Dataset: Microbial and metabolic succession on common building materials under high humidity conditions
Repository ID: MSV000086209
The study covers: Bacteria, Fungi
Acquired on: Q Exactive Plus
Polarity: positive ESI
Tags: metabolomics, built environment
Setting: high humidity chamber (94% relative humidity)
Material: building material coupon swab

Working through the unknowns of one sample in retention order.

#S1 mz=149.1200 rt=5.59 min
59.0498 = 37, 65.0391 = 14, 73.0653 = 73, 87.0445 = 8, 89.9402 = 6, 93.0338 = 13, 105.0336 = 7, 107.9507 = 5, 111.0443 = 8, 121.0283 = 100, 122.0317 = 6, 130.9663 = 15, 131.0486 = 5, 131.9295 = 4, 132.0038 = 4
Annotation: Unassigned.

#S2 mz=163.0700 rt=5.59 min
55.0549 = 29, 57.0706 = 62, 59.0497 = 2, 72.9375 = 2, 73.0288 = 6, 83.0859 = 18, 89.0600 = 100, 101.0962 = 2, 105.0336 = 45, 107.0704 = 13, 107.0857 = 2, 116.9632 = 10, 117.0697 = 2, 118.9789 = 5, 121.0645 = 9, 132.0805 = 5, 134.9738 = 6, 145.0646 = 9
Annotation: Low-mass fragments fit 107.0704 C4H11O3+, 89.0600 C4H9O2+, 73.0288 C3H5O2+.

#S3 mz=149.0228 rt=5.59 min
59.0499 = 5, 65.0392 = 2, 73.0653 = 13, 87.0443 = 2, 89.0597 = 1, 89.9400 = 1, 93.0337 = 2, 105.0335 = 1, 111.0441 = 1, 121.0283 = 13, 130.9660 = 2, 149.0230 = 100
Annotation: Ion formula C8H5O3+; adduct and structure open.

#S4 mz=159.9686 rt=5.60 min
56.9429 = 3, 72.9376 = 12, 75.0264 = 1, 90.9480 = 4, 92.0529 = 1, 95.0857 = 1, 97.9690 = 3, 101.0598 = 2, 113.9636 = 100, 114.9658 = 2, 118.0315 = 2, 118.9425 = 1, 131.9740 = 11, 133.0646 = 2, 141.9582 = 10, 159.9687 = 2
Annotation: Likely inorganic or metal-containing ion. (p = 0.80)

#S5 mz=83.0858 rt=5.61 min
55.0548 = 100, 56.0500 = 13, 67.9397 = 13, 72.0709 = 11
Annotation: Ion formula C6H11+; adduct and structure open. A better scan would help confirm this. (p = 0.96).
Assigned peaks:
55.0548 C4H7+ (loss of C2H4)

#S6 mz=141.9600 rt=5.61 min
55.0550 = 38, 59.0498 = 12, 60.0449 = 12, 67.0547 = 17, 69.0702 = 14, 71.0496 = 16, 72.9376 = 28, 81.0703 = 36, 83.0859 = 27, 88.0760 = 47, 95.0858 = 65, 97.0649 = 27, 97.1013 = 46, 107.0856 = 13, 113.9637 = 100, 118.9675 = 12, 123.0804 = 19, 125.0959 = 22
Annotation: No annotation.

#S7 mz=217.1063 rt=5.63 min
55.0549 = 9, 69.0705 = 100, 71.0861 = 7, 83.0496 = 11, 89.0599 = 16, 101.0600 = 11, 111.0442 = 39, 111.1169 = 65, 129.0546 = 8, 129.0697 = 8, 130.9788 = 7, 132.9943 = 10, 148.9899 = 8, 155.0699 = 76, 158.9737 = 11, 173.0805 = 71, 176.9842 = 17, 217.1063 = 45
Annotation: C10H17O5+; most likely C10H16O5 as [M+H]+. No structure assigned. (p = 0.88).
Candidates, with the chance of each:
Lactone G (AA-DEG), O=C1CCCCC(=O)OCCOCCO1 as [M+H]+: 0.30
bis(2-hydroxyethyl) hexanedioate, O=C(CCCCC(=O)OCCO)OCCO as [M+H-H2O]+: 0.10
6-[2-(2-hydroxyethoxy)ethoxy]-6-oxohexanoic acid, O=C(O)CCCCC(=O)OCCOCCO as [M+H-H2O]+: 0.03
none of these: 0.57
Assigned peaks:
55.0549 C4H7+ (loss of C6H10O5)
69.0705 C5H9+ (loss of C5H8O5)
71.0861 C5H11+ (loss of C5H6O5)
83.0496 C5H7O+ (loss of C5H10O4)
89.0599 C4H9O2+ (loss of C6H8O3)
101.0600 C5H9O2+ (loss of C5H8O3)
111.0442 C6H7O2+ (loss of C4H10O3)
111.1169 C8H15+ (loss of C2H2O5)
129.0546 C6H9O3+ (loss of C4H8O2)
155.0699 C8H11O3+ (loss of C2H6O2)
173.0805 C8H13O4+ (loss of C2H4O)
217.1063 C10H17O5+ precursor

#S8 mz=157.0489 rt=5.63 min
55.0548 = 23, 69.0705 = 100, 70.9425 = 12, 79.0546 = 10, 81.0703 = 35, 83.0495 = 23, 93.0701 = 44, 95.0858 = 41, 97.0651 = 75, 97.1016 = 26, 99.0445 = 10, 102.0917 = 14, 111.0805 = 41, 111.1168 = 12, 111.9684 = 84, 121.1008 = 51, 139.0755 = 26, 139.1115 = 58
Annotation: Tentative composition C7H9O4+. This ion alone may not settle the call. Some main peaks are unassigned, so the spectrum may be mixed.

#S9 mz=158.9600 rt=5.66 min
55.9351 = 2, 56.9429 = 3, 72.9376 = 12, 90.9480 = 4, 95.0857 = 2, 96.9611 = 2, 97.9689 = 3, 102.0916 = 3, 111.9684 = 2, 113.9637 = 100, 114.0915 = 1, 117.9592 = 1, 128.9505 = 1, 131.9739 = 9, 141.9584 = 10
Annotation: Likely inorganic or metal-containing ion. (p = 0.80)

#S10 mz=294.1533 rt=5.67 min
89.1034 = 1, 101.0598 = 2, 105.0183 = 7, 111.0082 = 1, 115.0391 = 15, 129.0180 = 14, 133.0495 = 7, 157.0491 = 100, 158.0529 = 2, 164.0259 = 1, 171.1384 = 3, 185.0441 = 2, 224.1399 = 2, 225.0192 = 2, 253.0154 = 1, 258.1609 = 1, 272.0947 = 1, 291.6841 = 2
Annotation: [M+NH4]+ of C12H20O7, probably Triethyl citrate, CCOC(=O)CC(O)(CC(=O)OCC)C(=O)OCC. (p = 0.87).
Candidates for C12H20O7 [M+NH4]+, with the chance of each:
Triethyl citrate, CCOC(=O)CC(O)(CC(=O)OCC)C(=O)OCC: 0.87
none of these: 0.13
Assigned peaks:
105.0183 C3H5O4+ (loss of C9H19NO3)
115.0391 C5H7O3+ (loss of C7H17NO4)
129.0180 C5H5O4+ (loss of C7H19NO3)
133.0495 C5H9O4+ (loss of C7H15NO3)
157.0491 C7H9O4+ (loss of C5H15NO3)

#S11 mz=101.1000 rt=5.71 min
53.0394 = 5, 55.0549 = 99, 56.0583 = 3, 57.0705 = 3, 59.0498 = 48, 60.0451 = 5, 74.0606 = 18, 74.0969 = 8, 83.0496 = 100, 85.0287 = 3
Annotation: Unknown.

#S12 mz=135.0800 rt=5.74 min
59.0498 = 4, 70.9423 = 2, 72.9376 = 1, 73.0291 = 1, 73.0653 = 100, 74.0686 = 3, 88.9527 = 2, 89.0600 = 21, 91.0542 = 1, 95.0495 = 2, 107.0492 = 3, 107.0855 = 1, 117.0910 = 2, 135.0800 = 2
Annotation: Ion formula C9H11O+; adduct and structure open.

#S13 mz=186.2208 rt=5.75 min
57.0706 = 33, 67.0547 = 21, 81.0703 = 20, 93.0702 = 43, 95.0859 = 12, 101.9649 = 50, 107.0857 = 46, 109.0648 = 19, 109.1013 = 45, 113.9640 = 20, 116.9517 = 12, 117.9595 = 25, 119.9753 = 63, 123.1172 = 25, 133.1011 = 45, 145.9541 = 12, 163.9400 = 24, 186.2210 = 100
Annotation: Tentative composition C12H28N+. Some main peaks are unassigned, so the spectrum may be mixed.

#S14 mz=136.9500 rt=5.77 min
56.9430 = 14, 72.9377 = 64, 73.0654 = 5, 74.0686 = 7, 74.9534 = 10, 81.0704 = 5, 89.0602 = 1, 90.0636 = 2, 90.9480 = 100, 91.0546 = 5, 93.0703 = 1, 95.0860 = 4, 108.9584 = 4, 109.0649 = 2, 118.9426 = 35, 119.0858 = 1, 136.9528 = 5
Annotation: Likely inorganic or metal-containing ion. (p = 0.80)

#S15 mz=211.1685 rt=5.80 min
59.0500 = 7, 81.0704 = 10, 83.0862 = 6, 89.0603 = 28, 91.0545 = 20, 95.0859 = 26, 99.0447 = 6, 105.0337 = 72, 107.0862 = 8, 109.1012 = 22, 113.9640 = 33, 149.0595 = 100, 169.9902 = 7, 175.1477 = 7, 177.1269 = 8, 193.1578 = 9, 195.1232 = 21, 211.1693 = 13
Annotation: C13H23O2+; most likely C13H22O2 as [M+H]+. No structure assigned.

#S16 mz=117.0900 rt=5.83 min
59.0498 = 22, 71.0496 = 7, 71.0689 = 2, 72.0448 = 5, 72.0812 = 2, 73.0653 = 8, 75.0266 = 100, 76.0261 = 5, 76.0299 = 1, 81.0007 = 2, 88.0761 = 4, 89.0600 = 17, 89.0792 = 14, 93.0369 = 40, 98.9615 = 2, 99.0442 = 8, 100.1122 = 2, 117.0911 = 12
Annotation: C6H13O2+; most likely C6H12O2 as [M+H]+. No structure assigned. Some main peaks are unassigned, so the spectrum may be mixed.

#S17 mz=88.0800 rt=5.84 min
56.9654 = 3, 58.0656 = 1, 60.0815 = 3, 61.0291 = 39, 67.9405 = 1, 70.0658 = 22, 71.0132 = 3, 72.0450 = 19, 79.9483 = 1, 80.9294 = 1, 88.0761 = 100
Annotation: Not annotated.

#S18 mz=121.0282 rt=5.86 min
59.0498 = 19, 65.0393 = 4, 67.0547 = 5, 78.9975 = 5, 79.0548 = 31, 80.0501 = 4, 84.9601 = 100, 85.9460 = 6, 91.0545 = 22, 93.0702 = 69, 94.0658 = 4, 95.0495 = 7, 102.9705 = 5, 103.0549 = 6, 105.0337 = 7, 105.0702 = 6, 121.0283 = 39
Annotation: Tentative composition C7H5O2+. A better scan would help confirm this. Some main peaks are unassigned, so the spectrum may be mixed.

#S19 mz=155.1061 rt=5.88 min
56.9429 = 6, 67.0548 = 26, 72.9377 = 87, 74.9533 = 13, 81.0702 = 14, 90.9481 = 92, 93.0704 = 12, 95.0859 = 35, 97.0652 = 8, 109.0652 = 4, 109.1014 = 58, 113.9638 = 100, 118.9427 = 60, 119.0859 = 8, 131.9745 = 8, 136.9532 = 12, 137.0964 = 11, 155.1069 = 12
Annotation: C9H15O2+; most likely C9H14O2 as [M+H]+. No structure assigned. Some main peaks are unassigned, so the spectrum may be mixed.

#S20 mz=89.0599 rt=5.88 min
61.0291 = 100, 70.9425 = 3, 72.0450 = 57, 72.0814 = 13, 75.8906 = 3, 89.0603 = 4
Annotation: Tentatively Ethyl acetate, CCOC(C)=O (C4H8O2, [M+H]+). A better scan would help confirm this. (p = 0.66).
Candidates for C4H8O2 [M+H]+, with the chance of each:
Ethyl acetate, CCOC(C)=O: 0.66
none of these: 0.34
Assigned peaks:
61.0291 C2H5O2+ (loss of C2H4)
89.0603 C4H9O2+ precursor

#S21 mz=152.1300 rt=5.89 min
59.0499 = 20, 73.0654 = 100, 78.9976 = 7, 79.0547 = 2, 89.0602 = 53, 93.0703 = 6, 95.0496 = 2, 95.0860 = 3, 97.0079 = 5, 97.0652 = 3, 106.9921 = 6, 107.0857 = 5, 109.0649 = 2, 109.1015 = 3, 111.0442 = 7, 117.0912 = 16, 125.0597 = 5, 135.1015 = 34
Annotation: Low-mass fragments fit 135.1015 C6H15O3+, 107.0857 C8H11+, 93.0703 C7H9+.

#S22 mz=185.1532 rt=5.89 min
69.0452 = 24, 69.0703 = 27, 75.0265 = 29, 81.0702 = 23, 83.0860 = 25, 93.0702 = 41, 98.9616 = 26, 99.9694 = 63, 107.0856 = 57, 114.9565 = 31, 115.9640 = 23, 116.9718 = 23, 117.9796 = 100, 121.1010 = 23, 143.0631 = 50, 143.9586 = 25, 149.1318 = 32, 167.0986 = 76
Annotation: C11H21O2+; most likely C11H20O2 as [M+H]+. No structure assigned. Some main peaks are unassigned, so the spectrum may be mixed.

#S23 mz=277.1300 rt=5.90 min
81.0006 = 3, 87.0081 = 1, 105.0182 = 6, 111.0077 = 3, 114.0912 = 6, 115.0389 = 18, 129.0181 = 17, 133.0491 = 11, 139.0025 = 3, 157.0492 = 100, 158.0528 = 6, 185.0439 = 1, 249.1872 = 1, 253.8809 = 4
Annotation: Low-mass fragments fit 115.0389 C5H7O3+, 105.0182 C3H5O4+.

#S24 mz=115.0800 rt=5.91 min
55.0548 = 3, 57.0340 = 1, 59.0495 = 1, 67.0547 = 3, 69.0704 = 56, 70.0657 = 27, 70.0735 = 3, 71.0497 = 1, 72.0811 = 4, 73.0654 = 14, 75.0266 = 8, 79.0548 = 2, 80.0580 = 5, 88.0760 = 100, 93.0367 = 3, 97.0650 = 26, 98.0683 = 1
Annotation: Unassigned.

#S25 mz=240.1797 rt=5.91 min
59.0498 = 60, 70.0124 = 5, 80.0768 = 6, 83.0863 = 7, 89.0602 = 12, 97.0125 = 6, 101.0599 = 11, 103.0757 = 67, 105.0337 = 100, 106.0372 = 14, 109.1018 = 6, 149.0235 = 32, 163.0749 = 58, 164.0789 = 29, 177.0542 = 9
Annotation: Ion formula C10H26NO5+; adduct and structure open.
